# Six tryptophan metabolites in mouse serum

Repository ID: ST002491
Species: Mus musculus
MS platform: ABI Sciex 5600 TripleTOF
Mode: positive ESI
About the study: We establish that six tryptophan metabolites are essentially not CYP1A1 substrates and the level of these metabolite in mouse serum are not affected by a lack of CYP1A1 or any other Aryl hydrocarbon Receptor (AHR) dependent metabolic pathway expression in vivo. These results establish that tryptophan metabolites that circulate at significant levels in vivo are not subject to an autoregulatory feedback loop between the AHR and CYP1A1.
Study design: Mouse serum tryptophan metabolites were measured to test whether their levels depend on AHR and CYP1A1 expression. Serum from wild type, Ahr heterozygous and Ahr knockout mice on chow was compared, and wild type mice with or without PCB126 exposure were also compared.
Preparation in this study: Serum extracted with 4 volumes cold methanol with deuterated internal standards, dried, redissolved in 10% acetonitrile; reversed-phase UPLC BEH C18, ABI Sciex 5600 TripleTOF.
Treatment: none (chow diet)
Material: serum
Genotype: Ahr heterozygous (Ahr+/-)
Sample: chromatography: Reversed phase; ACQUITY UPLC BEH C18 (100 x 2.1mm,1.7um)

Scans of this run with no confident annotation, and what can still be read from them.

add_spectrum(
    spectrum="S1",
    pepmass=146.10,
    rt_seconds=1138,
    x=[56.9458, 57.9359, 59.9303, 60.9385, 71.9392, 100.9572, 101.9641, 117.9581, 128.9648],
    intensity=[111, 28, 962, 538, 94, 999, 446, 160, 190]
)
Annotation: Likely inorganic or metal-containing ion. (p = 0.80)

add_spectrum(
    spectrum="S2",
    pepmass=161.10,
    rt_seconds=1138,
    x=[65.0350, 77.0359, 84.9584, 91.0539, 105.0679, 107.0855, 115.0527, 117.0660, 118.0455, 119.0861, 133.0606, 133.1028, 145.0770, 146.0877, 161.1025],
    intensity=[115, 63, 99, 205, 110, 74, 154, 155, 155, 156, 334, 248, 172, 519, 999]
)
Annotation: No confident formula. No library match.

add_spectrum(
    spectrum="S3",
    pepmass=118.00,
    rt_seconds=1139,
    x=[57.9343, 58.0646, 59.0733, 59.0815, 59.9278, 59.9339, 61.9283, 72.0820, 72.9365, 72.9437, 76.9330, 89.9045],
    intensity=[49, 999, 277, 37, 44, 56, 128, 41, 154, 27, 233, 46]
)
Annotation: Likely inorganic or metal-containing ion. This scan alone may not settle the call. (p = 0.77)

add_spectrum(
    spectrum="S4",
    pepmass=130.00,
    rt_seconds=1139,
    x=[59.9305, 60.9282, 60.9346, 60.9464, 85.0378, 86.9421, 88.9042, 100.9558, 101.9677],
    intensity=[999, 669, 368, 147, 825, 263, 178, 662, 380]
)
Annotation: Likely inorganic or metal-containing ion. (p = 0.80)

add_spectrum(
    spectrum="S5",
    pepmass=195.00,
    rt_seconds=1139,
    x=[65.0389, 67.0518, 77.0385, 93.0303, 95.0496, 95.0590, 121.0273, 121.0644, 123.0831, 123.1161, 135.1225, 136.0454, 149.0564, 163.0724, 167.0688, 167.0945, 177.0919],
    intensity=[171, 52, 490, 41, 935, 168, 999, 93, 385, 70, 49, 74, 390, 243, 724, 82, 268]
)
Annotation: No confident formula. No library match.

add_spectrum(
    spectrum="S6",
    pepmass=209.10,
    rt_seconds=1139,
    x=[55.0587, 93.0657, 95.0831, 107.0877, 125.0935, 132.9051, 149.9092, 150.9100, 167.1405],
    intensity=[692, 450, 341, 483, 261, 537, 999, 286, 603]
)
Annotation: Likely inorganic or metal-containing ion. This scan alone may not settle the call. (p = 0.78)

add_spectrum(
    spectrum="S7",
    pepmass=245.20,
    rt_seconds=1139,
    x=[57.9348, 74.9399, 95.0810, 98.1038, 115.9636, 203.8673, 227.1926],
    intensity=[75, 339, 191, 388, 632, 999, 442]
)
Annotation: Likely inorganic or metal-containing ion. This scan alone may not settle the call. (p = 0.78)

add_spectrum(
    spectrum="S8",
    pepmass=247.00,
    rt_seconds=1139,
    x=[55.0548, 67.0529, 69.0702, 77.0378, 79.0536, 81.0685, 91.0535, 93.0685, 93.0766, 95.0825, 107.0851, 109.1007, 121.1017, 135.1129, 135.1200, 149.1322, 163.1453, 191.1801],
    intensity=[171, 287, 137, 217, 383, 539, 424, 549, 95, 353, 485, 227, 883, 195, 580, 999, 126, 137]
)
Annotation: Likely inorganic or metal-containing ion. This scan alone may not settle the call. (p = 0.78)

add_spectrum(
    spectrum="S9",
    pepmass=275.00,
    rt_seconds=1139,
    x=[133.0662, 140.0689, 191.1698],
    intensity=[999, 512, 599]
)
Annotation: Likely inorganic or metal-containing ion. This scan alone may not settle the call. (p = 0.78)

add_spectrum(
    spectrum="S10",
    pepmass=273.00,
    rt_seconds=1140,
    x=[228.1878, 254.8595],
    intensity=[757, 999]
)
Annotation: Likely inorganic or metal-containing ion. This scan alone may not settle the call. (p = 0.78)

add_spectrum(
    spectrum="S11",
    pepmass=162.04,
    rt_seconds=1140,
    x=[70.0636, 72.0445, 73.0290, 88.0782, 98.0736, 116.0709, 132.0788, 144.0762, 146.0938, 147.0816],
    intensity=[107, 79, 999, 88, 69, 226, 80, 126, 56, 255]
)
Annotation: Low-mass fragments fit 72.0445 C3H6NO+. No confident formula. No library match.

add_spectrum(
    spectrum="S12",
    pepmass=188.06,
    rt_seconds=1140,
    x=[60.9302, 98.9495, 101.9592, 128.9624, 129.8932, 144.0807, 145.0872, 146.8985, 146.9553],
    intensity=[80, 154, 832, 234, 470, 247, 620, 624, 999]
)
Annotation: Likely inorganic or metal-containing ion. This scan alone may not settle the call. (p = 0.78)

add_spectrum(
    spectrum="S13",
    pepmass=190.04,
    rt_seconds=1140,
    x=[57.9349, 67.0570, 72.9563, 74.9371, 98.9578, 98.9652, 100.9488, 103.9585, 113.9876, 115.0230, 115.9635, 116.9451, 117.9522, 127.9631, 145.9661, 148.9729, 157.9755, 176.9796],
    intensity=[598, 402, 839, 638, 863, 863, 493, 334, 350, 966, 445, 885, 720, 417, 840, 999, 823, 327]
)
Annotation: Likely inorganic or metal-containing ion. This scan alone may not settle the call. (p = 0.78)

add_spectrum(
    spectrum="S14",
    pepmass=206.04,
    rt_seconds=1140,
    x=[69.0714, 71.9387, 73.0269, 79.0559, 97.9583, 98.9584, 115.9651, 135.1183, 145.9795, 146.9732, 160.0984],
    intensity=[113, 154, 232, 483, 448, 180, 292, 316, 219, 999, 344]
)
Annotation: Likely inorganic or metal-containing ion. This scan alone may not settle the call. (p = 0.78)

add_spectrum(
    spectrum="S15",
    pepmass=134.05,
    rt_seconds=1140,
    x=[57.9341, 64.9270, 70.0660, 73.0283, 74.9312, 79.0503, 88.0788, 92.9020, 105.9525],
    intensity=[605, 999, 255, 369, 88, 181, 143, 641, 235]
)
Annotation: Likely inorganic or metal-containing ion. This scan alone may not settle the call. (p = 0.78)
